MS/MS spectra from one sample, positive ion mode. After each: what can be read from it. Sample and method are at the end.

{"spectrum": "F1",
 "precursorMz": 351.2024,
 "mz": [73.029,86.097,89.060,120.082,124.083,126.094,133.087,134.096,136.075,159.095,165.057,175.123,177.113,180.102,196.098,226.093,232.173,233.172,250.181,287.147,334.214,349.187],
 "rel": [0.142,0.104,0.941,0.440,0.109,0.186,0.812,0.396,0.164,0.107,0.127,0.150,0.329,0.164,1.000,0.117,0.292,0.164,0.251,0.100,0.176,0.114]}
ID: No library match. No confident formula. By mass alone: 126.094 C7H12NO+, 120.082 C8H10N+, 89.060 C4H9O2+. Often a marker: 120.082 (phenylalanine immonium), 89.060 (polyethylene glycol unit); isomers are possible. Retention 194 s.

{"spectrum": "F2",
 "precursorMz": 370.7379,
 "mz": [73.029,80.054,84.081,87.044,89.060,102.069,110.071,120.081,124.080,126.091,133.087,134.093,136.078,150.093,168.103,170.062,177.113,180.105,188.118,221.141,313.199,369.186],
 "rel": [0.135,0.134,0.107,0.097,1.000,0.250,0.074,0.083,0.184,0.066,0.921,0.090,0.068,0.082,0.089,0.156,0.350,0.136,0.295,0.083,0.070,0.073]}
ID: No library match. No confident formula. By mass alone: 89.060 C4H9O2+, 84.081 C5H10N+, 73.029 C3H5O2+. Often a marker: 89.060 (polyethylene glycol unit); isomers are possible. Retention 196 s.

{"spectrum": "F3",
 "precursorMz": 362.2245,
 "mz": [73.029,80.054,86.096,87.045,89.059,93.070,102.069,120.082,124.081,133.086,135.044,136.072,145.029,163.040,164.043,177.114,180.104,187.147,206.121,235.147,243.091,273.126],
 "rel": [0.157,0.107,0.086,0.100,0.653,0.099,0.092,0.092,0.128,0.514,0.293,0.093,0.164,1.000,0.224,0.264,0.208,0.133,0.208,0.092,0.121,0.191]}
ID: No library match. No confident formula. By mass alone: 89.059 C4H9O2+, 87.045 C4H7O2+, 73.029 C3H5O2+. Often a marker: 89.059 (polyethylene glycol unit); isomers are possible. Retention 196 s.

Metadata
Organism or sample type: Homo sapiens
Mass spectrometer: maXis
This injection: method: positive polarity, maXis Q-TOF; material: homogenized human fecal material
Title: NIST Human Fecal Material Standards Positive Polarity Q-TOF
